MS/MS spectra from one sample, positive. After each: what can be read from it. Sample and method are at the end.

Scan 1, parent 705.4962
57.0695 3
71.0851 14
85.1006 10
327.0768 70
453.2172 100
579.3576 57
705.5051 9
Best ion formula, uncertain: C45H70O4P+. (p = 0.67). Retention 21.3 min.
Candidates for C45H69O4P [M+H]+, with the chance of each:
  tris(2-nonylphenyl) phosphate, CCCCCCCCCc1ccccc1OP(=O)(Oc1ccccc1CCCCCCCCC)Oc1ccccc1CCCCCCCCC 0.09
  tris[2-(7-methyloctyl)phenyl] phosphate, CC(C)CCCCCCc1ccccc1OP(=O)(Oc1ccccc1CCCCCCC(C)C)Oc1ccccc1CCCCCCC(C)C 0.07
  tris(4-nonylphenyl) phosphate, CCCCCCCCCc1ccc(OP(=O)(Oc2ccc(CCCCCCCCC)cc2)Oc2ccc(CCCCCCCCC)cc2)cc1 0.07
  CCCCCCC(C)(C)c1ccc(OP(=O)(Oc2ccc(C(C)(C)CCCCCC)cc2)Oc2ccc(C(C)(C)CCCCCC)cc2)cc1 (in silico) 0.04
  other 0.73
Fragment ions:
  71.0851 C5H11+
  85.1006 C6H13+
  327.0768 C18H16O4P+
  453.2172 C27H34O4P+
  579.3576 C36H52O4P+
  705.5051 C45H70O4P+ (precursor)

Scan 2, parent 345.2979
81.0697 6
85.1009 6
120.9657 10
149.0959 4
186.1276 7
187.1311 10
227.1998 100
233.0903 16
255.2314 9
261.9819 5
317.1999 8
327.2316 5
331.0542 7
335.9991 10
Likely formula C20H40O4 ([M+H]+, ion C20H41O4+). (p = 0.83). Retention 21.4 min.
Candidates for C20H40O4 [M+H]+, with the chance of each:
  2-(2-butoxyethoxy)ethyl dodecanoate, CCCCCCCCCCCC(=O)OCCOCCOCCCC 0.37
  8-methylnonyl 4-(2-butoxyethoxy)butanoate, CCCCOCCOCCCC(=O)OCCCCCCCC(C)C 0.07
  3,5-dimethyl-1,1-bis(2-methylpentan-2-ylperoxy)cyclohexane, CCCC(C)(C)OOC1(OOC(C)(C)CCC)CC(C)CC(C)C1 0.07
  other 0.49
Fragment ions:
  81.0697 C6H9+
  85.1009 C6H13+
  227.1998 C14H27O2+
  255.2314 C16H31O2+ loss of C4H10O2

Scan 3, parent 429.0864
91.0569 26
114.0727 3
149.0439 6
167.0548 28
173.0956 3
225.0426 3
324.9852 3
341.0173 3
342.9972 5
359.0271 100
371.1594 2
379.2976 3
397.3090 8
Reads as siloxane background ion. (p = 0.95). Retention 21.5 min.

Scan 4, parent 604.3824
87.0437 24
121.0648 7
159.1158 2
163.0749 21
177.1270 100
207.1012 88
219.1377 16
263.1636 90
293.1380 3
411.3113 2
Likely Cc1cc(CCC(=O)OCCOCCOCCOC(=O)CCc2cc(C)c(O)c(C(C)(C)C)c2)cc(C(C)(C)C)c1O (C34H50O8, [M+NH4]+). (p = 0.83). Retention 21.7 min.
Candidates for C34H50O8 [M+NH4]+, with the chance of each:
  Cc1cc(CCC(=O)OCCOCCOCCOC(=O)CCc2cc(C)c(O)c(C(C)(C)C)c2)cc(C(C)(C)C)c1O 0.83
  other 0.17
Fragment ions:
  87.0437 C4H7O2+
  121.0648 C8H9O+
  163.0749 C10H11O2+
  177.1270 C12H17O+
  207.1012 C12H15O3+
  219.1377 C14H19O2+
  263.1636 C16H23O3+

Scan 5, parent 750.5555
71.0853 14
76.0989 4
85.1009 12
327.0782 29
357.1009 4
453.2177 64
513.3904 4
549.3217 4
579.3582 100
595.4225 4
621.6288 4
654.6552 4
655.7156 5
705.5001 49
Precursor loses C2H7N to 705.5001. Low-mass fragments fit 85.1009 C6H13+, 71.0853 C5H11+. Retention 22.0 min.

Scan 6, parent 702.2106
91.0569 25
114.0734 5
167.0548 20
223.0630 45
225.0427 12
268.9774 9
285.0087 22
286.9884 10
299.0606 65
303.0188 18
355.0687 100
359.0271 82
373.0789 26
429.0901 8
Reads as siloxane background ion. (p = 0.95). Retention 22.0 min.

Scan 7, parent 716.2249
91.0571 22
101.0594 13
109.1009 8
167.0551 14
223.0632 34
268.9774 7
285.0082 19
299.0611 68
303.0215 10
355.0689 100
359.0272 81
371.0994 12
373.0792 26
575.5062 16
Reads as siloxane background ion. (p = 0.95). Retention 22.0 min.

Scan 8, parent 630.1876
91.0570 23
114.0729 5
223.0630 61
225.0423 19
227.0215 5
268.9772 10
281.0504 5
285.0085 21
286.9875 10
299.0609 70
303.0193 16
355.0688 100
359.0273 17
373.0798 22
Reads as siloxane background ion. (p = 0.95). Retention 22.2 min.

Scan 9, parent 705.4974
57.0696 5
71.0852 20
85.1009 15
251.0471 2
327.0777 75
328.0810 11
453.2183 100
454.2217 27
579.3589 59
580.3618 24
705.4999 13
Likely formula C45H69O4P ([M+H]+, ion C45H70O4P+). (p = 0.72). Retention 22.2 min.
Candidates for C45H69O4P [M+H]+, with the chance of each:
  tris(4-nonylphenyl) phosphate, CCCCCCCCCc1ccc(OP(=O)(Oc2ccc(CCCCCCCCC)cc2)Oc2ccc(CCCCCCCCC)cc2)cc1 0.09
  tris(2-nonylphenyl) phosphate, CCCCCCCCCc1ccccc1OP(=O)(Oc1ccccc1CCCCCCCCC)Oc1ccccc1CCCCCCCCC 0.08
  tris[2-(7-methyloctyl)phenyl] phosphate, CC(C)CCCCCCc1ccccc1OP(=O)(Oc1ccccc1CCCCCCC(C)C)Oc1ccccc1CCCCCCC(C)C 0.04
  other 0.79
Fragment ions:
  57.0696 C4H9+
  71.0852 C5H11+
  85.1009 C6H13+
  327.0777 C18H16O4P+
  453.2183 C27H34O4P+
  579.3589 C36H52O4P+
  705.4999 C45H70O4P+ (precursor)

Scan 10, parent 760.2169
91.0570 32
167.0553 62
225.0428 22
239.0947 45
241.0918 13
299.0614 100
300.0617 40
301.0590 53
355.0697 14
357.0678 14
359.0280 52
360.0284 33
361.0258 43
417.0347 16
Reads as siloxane background ion. (p = 0.95). Retention 22.3 min.

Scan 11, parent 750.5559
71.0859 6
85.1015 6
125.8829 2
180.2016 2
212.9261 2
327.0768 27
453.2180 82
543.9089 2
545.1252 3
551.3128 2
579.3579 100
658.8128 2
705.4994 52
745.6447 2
Precursor loses C2H7N to 705.4994. Low-mass fragments fit 71.0859 C5H11+. Retention 22.3 min.

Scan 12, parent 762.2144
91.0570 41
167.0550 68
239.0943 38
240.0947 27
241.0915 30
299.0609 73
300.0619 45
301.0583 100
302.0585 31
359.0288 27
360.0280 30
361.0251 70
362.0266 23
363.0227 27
No annotation. Retention 22.4 min.

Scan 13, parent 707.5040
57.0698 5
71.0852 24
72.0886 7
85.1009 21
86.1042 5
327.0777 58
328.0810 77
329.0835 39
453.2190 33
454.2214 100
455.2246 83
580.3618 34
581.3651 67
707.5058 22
Best ion formula, uncertain: C45H70O4P+. What was isolated is the M+2 isotope of that ion. Retention 22.4 min.

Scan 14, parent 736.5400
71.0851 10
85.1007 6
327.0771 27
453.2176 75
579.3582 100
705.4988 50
Best ion formula, uncertain: C46H75NO4P+. This ion alone may not settle the call. (p = 0.58). Retention 22.4 min.
Fragment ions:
  71.0851 C5H11+
  85.1007 C6H13+
  327.0771 C18H16O4P+
  453.2176 C27H34O4P+
  579.3582 C36H52O4P+
  705.4988 C45H70O4P+ loss of CH5N

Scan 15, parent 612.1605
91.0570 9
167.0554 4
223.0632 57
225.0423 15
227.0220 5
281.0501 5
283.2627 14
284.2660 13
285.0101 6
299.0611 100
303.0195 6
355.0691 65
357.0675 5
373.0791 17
Reads as siloxane background ion. (p = 0.95). Retention 22.4 min.

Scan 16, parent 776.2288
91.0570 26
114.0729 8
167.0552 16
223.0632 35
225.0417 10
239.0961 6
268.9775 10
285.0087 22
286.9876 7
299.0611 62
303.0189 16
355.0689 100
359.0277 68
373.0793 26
Reads as siloxane background ion. (p = 0.95). Retention 22.5 min.

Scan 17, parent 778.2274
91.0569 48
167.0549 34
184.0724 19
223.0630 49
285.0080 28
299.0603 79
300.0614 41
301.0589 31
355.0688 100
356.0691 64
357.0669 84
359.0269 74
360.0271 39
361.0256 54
Reads as siloxane background ion. (p = 0.95). Retention 22.5 min.

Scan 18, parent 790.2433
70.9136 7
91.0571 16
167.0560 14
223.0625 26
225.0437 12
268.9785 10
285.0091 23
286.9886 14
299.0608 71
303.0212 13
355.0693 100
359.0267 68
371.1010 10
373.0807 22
Reads as siloxane background ion. (p = 0.95). Retention 22.6 min.

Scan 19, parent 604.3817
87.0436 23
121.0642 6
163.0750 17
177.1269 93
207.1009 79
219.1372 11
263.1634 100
Likely Cc1cc(CCC(=O)OCCOCCOCCOC(=O)CCc2cc(C)c(O)c(C(C)(C)C)c2)cc(C(C)(C)C)c1O (C34H50O8, [M+NH4]+). (p = 0.85). Retention 22.6 min.
Candidates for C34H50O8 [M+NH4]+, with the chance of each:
  Cc1cc(CCC(=O)OCCOCCOCCOC(=O)CCc2cc(C)c(O)c(C(C)(C)C)c2)cc(C(C)(C)C)c1O 0.85
  other 0.15
Fragment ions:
  87.0436 C4H7O2+
  121.0642 C8H9O+
  163.0750 C10H11O2+
  177.1269 C12H17O+
  207.1009 C12H15O3+
  219.1372 C14H19O2+
  263.1634 C16H23O3+

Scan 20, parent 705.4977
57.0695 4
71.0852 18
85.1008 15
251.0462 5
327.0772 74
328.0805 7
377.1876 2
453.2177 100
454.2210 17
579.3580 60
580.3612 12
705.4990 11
Best ion formula, uncertain: C45H70O4P+. (p = 0.67). Retention 22.7 min.
Candidates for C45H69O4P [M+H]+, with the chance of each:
  tris(2-nonylphenyl) phosphate, CCCCCCCCCc1ccccc1OP(=O)(Oc1ccccc1CCCCCCCCC)Oc1ccccc1CCCCCCCCC 0.09
  tris[2-(7-methyloctyl)phenyl] phosphate, CC(C)CCCCCCc1ccccc1OP(=O)(Oc1ccccc1CCCCCCC(C)C)Oc1ccccc1CCCCCCC(C)C 0.07
  tris(4-nonylphenyl) phosphate, CCCCCCCCCc1ccc(OP(=O)(Oc2ccc(CCCCCCCCC)cc2)Oc2ccc(CCCCCCCCC)cc2)cc1 0.07
  CCCCCCC(C)(C)c1ccc(OP(=O)(Oc2ccc(C(C)(C)CCCCCC)cc2)Oc2ccc(C(C)(C)CCCCCC)cc2)cc1 (in silico) 0.04
  other 0.73
Fragment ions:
  71.0852 C5H11+
  85.1008 C6H13+
  251.0462 C12H12O4P+
  327.0772 C18H16O4P+
  453.2177 C27H34O4P+
  579.3580 C36H52O4P+
  705.4990 C45H70O4P+ (precursor)

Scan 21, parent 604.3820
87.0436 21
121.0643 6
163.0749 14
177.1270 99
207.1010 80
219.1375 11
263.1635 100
Likely Cc1cc(CCC(=O)OCCOCCOCCOC(=O)CCc2cc(C)c(O)c(C(C)(C)C)c2)cc(C(C)(C)C)c1O (C34H50O8, [M+NH4]+). Likely class: Benzene and substituted derivatives. (p = 0.85). Retention 22.9 min.
Candidates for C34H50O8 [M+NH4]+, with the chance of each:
  Cc1cc(CCC(=O)OCCOCCOCCOC(=O)CCc2cc(C)c(O)c(C(C)(C)C)c2)cc(C(C)(C)C)c1O 0.85
  other 0.15
Fragment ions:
  87.0436 C4H7O2+
  121.0643 C8H9O+
  163.0749 C10H11O2+
  177.1270 C12H17O+
  207.1010 C12H15O3+
  219.1375 C14H19O2+
  263.1635 C16H23O3+

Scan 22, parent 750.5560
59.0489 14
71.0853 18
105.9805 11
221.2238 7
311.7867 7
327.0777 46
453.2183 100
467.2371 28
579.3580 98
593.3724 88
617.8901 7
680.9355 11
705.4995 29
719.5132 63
Precursor loses C2H7N to 705.4995. Low-mass fragments fit 71.0853 C5H11+, 59.0489 C3H7O+. Retention 23.0 min.

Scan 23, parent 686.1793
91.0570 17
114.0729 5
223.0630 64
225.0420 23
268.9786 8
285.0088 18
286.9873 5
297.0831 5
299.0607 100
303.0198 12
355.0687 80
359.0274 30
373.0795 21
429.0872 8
Reads as siloxane background ion. (p = 0.95). Retention 23.0 min.

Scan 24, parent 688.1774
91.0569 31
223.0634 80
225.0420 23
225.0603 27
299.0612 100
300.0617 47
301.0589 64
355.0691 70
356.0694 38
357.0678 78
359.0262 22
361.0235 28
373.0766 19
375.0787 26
Reads as siloxane background ion. (p = 0.95). Retention 23.1 min.

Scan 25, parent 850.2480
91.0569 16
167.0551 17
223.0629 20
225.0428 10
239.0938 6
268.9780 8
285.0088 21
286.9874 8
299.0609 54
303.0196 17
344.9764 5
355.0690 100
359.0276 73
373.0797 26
Reads as siloxane background ion. (p = 0.95). Retention 23.2 min.

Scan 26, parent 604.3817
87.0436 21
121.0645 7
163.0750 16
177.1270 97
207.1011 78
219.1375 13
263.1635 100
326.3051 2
Likely Cc1cc(CCC(=O)OCCOCCOCCOC(=O)CCc2cc(C)c(O)c(C(C)(C)C)c2)cc(C(C)(C)C)c1O (C34H50O8, [M+NH4]+). (p = 0.84). Retention 23.3 min.
Candidates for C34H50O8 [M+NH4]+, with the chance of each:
  Cc1cc(CCC(=O)OCCOCCOCCOC(=O)CCc2cc(C)c(O)c(C(C)(C)C)c2)cc(C(C)(C)C)c1O 0.84
  other 0.16
Fragment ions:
  87.0436 C4H7O2+
  121.0645 C8H9O+
  163.0750 C10H11O2+
  177.1270 C12H17O+
  207.1011 C12H15O3+
  219.1375 C14H19O2+
  263.1635 C16H23O3+

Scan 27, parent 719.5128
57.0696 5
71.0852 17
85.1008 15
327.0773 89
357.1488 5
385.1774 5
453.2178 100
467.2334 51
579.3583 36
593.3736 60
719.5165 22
Likely formula C46H71O4P ([M+H]+, ion C46H72O4P+). (p = 0.73). Retention 23.4 min.
Fragment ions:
  57.0696 C4H9+
  71.0852 C5H11+
  85.1008 C6H13+
  327.0773 C18H16O4P+
  453.2178 C27H34O4P+
  467.2334 C28H36O4P+
  579.3583 C36H52O4P+
  593.3736 C37H54O4P+
  719.5165 C46H72O4P+ (precursor)

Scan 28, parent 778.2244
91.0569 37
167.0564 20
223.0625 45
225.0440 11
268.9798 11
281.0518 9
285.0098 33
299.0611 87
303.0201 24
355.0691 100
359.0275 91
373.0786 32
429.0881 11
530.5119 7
Reads as siloxane background ion. (p = 0.95). Retention 23.5 min.

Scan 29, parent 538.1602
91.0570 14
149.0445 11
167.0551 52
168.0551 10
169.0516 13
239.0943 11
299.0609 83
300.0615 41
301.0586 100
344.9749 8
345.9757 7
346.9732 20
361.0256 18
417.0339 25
Low-mass fragments fit 168.0551 C10H6N3+, 149.0445 C5H9O5+. Retention 23.6 min.

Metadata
Source given for the study: environmental samples
Acquired on: LTQ Orbitrap Elite
Extract: solid phase extraction, PPL 200 mg
Material: bulk seawater dissolved organic matter
Title: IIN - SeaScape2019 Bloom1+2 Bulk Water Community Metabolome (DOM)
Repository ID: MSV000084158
